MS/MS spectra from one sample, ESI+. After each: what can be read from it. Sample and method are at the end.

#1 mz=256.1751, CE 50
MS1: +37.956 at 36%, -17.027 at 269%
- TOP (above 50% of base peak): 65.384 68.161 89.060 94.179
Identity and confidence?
Composition C10H26NO6+; not identified further. Another ion of the same compound would help confirm this. Some main peaks are unassigned, so the spectrum may be mixed. Eluted at 325 s.

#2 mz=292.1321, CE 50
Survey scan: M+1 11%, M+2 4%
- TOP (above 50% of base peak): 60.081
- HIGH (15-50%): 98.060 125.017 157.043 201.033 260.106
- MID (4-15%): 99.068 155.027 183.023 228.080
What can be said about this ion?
Precursor loses CH4O to 260.106. Candidate ion formulas, none certain: C11H22N3O4S+, score 0.50. If right, neutral C11H21N3O4S, [M+H]+. If C11H22N3O4S+: peaks explained: 260.106 C10H18N3O3S+, 228.080 C9H14N3O2S+, 157.043 C6H9N2OS+, 155.027 C6H7N2OS+, 125.017 C5H5N2S+, 98.060 C5H8NO+, 60.081 C3H10N+. Eluted at 325 s.

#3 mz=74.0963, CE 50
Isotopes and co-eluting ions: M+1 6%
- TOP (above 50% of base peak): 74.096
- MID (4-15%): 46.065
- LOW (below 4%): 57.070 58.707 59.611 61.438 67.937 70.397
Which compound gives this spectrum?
Composition C4H12N+; not identified further. Class: Organonitrogen compounds. Eluted at 326 s.
Peak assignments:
46.065 C2H8N+ (loss of C2H4)
57.070 C4H9+ (loss of NH3)
74.096 C4H12N+ precursor

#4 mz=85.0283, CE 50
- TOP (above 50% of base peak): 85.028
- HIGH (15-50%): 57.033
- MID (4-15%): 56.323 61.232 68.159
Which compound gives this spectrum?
Composition C4H5O2+; not identified further. This scan alone may not settle the call. The spectrum may be mixed. Eluted at 324 s.

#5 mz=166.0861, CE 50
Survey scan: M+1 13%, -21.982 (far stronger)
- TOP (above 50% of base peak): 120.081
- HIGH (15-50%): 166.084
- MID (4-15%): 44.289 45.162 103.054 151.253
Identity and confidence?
C9H12NO2+; most likely C9H11NO2 as [M+H]+. No structure assigned. This scan alone may not settle the call. Eluted at 326 s.
Possible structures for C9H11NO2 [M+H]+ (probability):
Phenylalanine, NC(Cc1ccccc1)C(=O)O: 0.33
something else: 0.67
Peak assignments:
103.054 C8H7+ (loss of CH5NO2)
120.081 C8H10N+ (loss of CH2O2)

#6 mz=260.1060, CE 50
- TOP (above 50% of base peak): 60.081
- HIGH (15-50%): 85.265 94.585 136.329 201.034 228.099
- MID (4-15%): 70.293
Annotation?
Best ion formula, uncertain: C10H18N3O3S+. This scan alone may not settle the call. The spectrum may be mixed. Eluted at 324 s.
Peak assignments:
60.081 C3H10N+
201.034 C7H9N2O3S+ (loss of C3H9N)

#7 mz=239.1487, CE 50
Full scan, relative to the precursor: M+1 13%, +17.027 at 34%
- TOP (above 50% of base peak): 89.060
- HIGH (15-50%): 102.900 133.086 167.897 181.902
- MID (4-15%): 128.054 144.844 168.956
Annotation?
[M+H]+ of C10H22O6; best candidate, uncertain: pentaethylene glycol, OCCOCCOCCOCCOCCO. Eluted at 323 s.
Possible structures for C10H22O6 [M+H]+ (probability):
pentaethylene glycol, OCCOCCOCCOCCOCCO: 0.57
something else: 0.43
Peak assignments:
89.060 C4H9O2+
133.086 C6H13O3+

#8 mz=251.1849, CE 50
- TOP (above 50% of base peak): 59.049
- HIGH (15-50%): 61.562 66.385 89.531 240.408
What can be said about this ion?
Composition C12H27O5+; not identified further. This scan alone may not settle the call. Some main peaks are unassigned, so the spectrum may be mixed. Eluted at 323 s.

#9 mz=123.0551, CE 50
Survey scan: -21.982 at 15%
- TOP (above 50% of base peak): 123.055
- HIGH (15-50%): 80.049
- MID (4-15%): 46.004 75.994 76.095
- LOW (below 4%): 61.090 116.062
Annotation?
[M+H]+ of C6H6N2O; best candidate, uncertain: Nicotinamide, NC(=O)c1cccnc1. Eluted at 325 s.
Possible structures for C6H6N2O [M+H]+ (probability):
Nicotinamide, NC(=O)c1cccnc1: 0.54
Isonicotinamide, NC(=O)c1ccncc1: 0.12
4H-pyrrolo[1,2-e][1,2,5]oxadiazine, C1=NOc2cccn2C1: 0.07
something else: 0.27
Peak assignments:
80.049 C5H6N+ (loss of HNCO)
123.055 C6H7N2O+ precursor

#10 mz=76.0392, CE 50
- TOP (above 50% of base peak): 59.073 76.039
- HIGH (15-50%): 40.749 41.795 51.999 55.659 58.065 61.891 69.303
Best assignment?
Best ion formula, uncertain: C2H6NO2+. Some main peaks are unassigned, so the spectrum may be mixed. Eluted at 327 s.

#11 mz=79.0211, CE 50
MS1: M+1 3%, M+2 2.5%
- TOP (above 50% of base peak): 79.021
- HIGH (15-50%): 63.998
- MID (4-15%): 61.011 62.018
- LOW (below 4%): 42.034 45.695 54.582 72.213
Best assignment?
Likely Dimethyl sulfoxide, C[S+](C)[O-] (C2H6OS, [M+H]+). Eluted at 323 s.
Possible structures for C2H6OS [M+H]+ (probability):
Dimethyl sulfoxide, C[S+](C)[O-]: 0.90
something else: 0.10
Peak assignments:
61.011 C2H5S+ (loss of H2O)
79.021 C2H7OS+ precursor

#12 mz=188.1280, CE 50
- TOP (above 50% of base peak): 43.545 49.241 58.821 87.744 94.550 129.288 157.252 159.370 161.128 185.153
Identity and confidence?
Best ion formula, uncertain: C9H18NO3+. This scan alone may not settle the call. Some main peaks are unassigned, so the spectrum may be mixed. The spectrum may be mixed. Eluted at 324 s.

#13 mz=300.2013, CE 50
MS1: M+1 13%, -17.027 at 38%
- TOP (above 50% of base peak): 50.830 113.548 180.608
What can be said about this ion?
Composition C12H30NO7+; not identified further. This scan alone may not settle the call. Some main peaks are unassigned, so the spectrum may be mixed. Eluted at 326 s.

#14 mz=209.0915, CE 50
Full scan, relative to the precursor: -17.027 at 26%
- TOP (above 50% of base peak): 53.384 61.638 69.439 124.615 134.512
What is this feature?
Best ion formula, uncertain: C10H13N2O3+. This scan alone may not settle the call. Some main peaks are unassigned, so the spectrum may be mixed. Eluted at 323 s.

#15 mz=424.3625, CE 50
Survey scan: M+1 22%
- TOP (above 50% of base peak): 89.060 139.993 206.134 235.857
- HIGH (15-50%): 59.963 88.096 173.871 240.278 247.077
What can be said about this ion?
Best ion formula, uncertain: C22H50NO6+. This scan alone may not settle the call. Some main peaks are unassigned, so the spectrum may be mixed. Eluted at 322 s.

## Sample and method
Organism or sample type: Homo sapiens (uninfected)
MS platform: Thermo Orbitrap Exploris 240
Dose: 41 µM
Time: 12 h
Health: uninfected
Material: red blood cells
This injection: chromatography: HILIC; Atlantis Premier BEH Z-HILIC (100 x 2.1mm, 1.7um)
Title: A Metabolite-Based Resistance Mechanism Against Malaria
